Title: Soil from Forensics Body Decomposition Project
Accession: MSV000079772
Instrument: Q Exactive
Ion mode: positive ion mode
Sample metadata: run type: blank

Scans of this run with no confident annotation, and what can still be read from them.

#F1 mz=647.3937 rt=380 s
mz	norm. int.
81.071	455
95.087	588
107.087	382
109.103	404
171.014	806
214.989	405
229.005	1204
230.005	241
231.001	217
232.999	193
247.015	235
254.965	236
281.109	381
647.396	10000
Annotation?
Not annotated.

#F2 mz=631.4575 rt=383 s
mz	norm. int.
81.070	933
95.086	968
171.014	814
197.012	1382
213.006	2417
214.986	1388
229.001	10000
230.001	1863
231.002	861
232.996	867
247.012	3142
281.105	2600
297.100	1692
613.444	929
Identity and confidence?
Fragments with one fitting formula: 95.086 C7H11+, 81.070 C6H9+.

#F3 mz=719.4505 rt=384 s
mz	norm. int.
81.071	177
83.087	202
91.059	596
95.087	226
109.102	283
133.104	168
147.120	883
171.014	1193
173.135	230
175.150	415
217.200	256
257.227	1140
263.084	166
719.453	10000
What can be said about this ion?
Unassigned.

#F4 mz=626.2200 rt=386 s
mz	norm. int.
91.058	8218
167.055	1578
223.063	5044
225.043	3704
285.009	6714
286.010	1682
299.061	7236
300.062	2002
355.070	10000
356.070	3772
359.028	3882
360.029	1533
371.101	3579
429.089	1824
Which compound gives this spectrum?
Reads as siloxane background ion. Confidence 0.95.

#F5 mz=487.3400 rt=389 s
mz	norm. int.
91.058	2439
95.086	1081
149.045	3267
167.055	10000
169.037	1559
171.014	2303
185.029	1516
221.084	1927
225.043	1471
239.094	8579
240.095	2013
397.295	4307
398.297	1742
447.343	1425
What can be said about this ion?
Fragments with one fitting formula: 95.086 C7H11+.

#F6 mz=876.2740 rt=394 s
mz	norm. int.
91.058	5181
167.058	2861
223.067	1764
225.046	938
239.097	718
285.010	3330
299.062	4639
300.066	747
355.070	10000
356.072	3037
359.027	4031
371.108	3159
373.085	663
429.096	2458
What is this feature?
Reads as siloxane background ion. Confidence 0.95.

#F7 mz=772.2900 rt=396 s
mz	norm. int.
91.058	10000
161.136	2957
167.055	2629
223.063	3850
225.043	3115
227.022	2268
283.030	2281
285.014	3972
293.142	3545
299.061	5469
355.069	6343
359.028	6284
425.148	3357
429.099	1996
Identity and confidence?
Reads as siloxane background ion. Confidence 0.95.

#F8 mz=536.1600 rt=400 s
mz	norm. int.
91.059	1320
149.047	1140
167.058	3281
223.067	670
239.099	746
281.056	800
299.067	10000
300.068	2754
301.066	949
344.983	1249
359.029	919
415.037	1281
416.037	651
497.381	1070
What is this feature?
Reads as siloxane background ion. Confidence 0.95.

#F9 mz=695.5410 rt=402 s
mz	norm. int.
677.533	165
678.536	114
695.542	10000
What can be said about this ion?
Reads as inorganic or metal-containing ion. A better scan would help confirm this. Confidence 0.78.

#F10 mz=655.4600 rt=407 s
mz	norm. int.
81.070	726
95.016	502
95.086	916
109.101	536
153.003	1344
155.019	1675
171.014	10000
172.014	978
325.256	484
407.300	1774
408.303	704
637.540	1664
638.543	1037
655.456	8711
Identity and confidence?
Fragments with one fitting formula: 109.101 C8H13+, 95.086 C7H11+, 81.070 C6H9+.

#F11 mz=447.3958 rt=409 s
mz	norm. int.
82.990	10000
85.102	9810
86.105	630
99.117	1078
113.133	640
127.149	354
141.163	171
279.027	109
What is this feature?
Ion formula probably C26H56O3P+. Confidence 0.56.
Possible structures for C26H55O3P [M+H]+ (probability): ditridecyl hydrogen phosphite, CCCCCCCCCCCCCOP(O)OCCCCCCCCCCCCC: 21%; didodecyl ethyl phosphite, CCCCCCCCCCCCOP(OCC)OCCCCCCCCCCCC: 7%; none of these: 72%
Fragment ions: 113.133: C8H17+; 99.117: C7H15+; 85.102: C6H13+; 82.990: H4O3P+

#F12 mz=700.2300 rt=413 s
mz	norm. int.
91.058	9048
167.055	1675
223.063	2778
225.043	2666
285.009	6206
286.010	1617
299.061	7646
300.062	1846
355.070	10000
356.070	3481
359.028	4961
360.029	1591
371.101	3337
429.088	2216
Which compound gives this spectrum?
Reads as siloxane background ion. Confidence 0.95.

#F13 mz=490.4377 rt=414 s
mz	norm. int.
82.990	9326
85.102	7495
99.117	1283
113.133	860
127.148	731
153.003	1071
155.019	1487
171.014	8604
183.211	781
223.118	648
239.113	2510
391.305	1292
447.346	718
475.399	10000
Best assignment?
Fragments with one fitting formula: 127.148 C9H19+, 113.133 C8H17+, 99.117 C7H15+, 85.102 C6H13+.

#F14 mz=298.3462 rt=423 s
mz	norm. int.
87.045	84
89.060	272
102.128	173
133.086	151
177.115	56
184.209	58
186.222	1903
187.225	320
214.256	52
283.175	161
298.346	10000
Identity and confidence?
Fragments with one fitting formula: 102.128 C6H16N+, 89.060 C4H9O2+. Formula candidates: C20H44N+, score 0.47.

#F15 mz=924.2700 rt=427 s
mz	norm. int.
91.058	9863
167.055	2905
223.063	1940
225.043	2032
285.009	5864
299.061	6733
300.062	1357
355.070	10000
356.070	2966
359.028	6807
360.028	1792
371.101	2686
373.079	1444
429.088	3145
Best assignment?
Reads as siloxane background ion. Confidence 0.95.

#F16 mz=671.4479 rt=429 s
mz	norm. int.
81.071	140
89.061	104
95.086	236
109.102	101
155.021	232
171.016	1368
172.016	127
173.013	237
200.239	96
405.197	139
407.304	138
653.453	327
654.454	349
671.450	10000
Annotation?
Ion formula probably C38H64NaO8+.

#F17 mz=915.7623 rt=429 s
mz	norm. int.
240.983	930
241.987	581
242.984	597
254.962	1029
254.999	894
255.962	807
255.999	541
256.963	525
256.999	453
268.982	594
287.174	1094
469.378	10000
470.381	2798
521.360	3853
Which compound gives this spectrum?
Ion formula probably C52H110NaO6P2+. This ion alone may not settle the call. Confidence 0.63.
Fragment ions: 469.378: C26H55NaO3P+; 287.174: C13H29NaO3P+

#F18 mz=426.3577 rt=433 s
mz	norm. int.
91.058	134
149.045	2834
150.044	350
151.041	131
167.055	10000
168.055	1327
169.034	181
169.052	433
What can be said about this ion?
Reads as siloxane background ion. Confidence 0.95.

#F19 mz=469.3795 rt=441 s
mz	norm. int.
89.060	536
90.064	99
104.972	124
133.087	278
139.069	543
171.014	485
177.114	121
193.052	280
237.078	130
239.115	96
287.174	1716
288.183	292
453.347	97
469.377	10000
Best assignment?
Ion C26H55NaO3P+, likely [M+Na]+ of C26H55O3P; structure open.

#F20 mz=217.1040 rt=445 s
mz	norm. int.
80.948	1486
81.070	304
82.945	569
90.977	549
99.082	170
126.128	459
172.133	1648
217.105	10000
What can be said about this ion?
Fragments with one fitting formula: 81.070 C6H9+.

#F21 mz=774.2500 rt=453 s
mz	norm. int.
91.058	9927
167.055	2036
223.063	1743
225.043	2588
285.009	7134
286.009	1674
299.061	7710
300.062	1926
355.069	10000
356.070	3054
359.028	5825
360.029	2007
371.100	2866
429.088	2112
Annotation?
Reads as siloxane background ion. Confidence 0.95.

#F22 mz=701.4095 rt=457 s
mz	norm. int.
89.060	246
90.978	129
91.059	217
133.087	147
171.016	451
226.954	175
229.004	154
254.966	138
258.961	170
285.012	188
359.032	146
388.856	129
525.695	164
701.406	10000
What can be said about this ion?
Ion formula probably C42H63KO4P+. This ion alone may not settle the call.

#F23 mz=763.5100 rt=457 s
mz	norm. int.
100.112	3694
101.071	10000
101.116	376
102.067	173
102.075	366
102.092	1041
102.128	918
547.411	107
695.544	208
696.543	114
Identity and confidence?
Fragments with one fitting formula: 102.128 C6H16N+, 102.092 C5H12NO+, 101.071 C4H9N2O+, 100.112 C6H14N+.

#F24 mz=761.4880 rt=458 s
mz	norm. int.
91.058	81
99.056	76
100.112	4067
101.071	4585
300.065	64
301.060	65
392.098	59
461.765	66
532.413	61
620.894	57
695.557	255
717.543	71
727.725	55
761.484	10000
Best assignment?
Fragments with one fitting formula: 101.071 C4H9N2O+, 100.112 C6H14N+.

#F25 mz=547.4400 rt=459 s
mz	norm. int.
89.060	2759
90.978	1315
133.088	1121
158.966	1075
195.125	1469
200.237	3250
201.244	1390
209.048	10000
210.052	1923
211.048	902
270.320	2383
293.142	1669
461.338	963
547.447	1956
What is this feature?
Fragments with one fitting formula: 89.060 C4H9O2+.

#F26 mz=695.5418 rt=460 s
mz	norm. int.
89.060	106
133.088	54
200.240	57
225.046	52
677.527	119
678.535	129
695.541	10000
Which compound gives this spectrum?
Reads as inorganic or metal-containing ion. A better scan would help confirm this. Confidence 0.78.

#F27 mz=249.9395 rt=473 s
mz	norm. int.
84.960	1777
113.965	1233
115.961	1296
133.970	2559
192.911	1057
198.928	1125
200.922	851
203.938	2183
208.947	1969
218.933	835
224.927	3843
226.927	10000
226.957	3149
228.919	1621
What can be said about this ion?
Reads as inorganic or metal-containing ion. Confidence 0.80.

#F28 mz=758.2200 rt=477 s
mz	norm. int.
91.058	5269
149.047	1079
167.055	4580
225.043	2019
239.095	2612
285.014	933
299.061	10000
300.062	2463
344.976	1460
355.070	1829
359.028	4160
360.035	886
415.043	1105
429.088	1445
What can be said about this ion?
Reads as siloxane background ion. Confidence 0.95.

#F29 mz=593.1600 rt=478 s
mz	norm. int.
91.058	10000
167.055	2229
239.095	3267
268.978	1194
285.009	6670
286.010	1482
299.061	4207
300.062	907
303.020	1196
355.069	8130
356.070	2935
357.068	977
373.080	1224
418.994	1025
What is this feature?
Reads as siloxane background ion. Confidence 0.95.
